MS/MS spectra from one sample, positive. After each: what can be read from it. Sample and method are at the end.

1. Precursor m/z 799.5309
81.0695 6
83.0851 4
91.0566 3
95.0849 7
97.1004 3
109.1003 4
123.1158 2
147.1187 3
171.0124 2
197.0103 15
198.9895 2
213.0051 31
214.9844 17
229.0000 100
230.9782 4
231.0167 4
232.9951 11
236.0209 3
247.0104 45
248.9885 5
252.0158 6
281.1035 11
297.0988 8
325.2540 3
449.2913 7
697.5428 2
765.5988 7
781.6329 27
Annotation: Small ions: 95.0849 C7H11+, 81.0695 C6H9+. No confident formula. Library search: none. RT 444 s.

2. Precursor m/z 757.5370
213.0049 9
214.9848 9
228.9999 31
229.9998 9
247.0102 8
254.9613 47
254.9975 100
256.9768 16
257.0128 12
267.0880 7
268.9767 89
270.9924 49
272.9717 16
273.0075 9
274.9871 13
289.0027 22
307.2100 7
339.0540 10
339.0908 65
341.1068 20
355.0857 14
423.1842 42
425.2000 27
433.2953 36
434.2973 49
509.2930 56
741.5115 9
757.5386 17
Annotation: No confident formula. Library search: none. RT 445 s.

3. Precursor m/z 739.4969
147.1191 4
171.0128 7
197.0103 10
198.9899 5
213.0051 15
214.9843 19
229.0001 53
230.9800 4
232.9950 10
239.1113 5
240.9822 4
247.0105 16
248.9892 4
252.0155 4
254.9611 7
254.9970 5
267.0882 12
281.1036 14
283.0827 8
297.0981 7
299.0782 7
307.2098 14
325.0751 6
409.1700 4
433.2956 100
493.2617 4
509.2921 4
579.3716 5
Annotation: Formula candidates: C38H75O11S+ (score 0.10, explains 96%). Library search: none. RT 446 s.

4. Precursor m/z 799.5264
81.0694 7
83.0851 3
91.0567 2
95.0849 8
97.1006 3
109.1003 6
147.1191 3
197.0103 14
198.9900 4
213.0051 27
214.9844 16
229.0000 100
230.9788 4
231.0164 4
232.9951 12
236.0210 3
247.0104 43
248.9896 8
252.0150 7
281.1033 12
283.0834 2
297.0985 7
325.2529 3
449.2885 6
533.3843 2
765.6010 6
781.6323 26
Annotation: Small ions: 109.1003 C8H13+, 95.0849 C7H11+, 81.0694 C6H9+. No confident formula. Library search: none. RT 448 s.

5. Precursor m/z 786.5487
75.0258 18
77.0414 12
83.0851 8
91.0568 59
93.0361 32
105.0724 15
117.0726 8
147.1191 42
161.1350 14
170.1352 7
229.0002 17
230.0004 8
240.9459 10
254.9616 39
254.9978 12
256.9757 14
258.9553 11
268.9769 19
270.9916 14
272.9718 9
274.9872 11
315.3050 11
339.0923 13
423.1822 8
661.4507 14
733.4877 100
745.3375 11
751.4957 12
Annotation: Small ions: 83.0851 C6H11+. No confident formula. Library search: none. RT 451 s.

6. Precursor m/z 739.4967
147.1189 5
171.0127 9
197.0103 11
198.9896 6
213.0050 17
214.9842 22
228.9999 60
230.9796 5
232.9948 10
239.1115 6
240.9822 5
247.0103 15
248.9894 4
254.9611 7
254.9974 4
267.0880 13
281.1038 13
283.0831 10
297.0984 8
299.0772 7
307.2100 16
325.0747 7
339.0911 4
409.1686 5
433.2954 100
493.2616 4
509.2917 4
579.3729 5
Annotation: Formula candidates: C38H75O11S+ (score 0.10, explains 96%). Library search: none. RT 452 s.

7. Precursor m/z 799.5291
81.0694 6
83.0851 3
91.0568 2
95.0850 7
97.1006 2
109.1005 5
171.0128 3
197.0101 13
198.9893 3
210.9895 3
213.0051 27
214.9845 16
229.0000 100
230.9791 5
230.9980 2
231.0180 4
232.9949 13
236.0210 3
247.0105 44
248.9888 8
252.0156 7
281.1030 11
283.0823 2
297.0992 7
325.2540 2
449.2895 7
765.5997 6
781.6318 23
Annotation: Small ions: 109.1005 C8H13+, 95.0850 C7H11+, 81.0694 C6H9+. No confident formula. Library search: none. RT 454 s.

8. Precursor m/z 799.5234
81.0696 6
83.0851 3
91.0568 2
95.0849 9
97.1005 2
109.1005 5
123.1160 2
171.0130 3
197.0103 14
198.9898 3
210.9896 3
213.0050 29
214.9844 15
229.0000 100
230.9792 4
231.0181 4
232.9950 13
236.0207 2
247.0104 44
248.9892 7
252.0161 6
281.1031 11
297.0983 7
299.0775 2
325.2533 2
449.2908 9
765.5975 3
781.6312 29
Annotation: Small ions: 95.0849 C7H11+, 81.0696 C6H9+. No confident formula. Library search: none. RT 455 s.

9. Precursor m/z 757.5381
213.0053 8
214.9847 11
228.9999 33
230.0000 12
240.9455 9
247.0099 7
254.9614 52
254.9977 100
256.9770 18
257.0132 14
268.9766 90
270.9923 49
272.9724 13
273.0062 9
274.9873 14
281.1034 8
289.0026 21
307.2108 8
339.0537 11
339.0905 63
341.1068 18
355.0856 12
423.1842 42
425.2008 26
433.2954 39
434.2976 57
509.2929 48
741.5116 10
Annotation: No confident formula. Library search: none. RT 455 s.

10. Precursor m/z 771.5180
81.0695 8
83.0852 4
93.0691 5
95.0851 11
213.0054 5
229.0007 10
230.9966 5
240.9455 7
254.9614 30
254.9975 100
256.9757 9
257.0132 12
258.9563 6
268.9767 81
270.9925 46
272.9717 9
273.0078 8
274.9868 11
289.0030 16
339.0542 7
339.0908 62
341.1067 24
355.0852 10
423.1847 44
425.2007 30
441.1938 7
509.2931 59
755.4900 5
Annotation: Small ions: 95.0851 C7H11+, 81.0695 C6H9+. No confident formula. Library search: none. RT 455 s.

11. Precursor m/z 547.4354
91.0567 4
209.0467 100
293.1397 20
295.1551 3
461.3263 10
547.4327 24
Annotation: Formula candidates: C31H63O5S+ (score 0.56, explains 92%); C33H60N2O2P+ (score 0.09, explains 85%). If right, neutral C31H62O5S, [M+H]+. Assuming C31H63O5S+: peaks explained: 461.3263 C25H49O5S+, 293.1397 C13H25O5S+, 209.0467 C7H13O5S+, 91.0567 C4H11S+. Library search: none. RT 456 s.

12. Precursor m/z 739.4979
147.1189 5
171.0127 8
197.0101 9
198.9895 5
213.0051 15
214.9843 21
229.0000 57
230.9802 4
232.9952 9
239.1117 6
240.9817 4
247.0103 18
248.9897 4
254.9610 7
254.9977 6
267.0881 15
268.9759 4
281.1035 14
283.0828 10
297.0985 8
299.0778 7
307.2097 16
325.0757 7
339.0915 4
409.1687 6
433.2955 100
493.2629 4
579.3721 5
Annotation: Formula candidates: C40H72N2O8P+ (score 0.29, explains 97%). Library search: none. RT 459 s.

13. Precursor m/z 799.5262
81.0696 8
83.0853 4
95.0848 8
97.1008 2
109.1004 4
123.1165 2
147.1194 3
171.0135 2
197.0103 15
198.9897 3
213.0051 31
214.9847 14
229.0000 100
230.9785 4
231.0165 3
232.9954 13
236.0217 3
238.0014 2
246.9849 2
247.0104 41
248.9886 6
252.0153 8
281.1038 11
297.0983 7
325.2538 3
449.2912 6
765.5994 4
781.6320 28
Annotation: Small ions: 95.0848 C7H11+, 81.0696 C6H9+. No confident formula. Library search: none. RT 459 s.

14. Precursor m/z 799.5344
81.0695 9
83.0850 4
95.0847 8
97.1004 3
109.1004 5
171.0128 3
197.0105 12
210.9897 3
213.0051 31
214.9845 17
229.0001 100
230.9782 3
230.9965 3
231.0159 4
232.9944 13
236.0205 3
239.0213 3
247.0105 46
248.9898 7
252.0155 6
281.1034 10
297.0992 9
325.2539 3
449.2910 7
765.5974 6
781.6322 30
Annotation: Small ions: 109.1004 C8H13+, 95.0847 C7H11+, 81.0695 C6H9+. No confident formula. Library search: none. RT 461 s.

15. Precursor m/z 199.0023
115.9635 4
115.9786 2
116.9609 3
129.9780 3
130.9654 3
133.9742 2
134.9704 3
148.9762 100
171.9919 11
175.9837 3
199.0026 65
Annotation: Likely inorganic or metal-containing ion. RT 464 s.

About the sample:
Instrument: Q Exactive
Run type: blank
Study: Bacterized roots 3 (missing samples)
Repository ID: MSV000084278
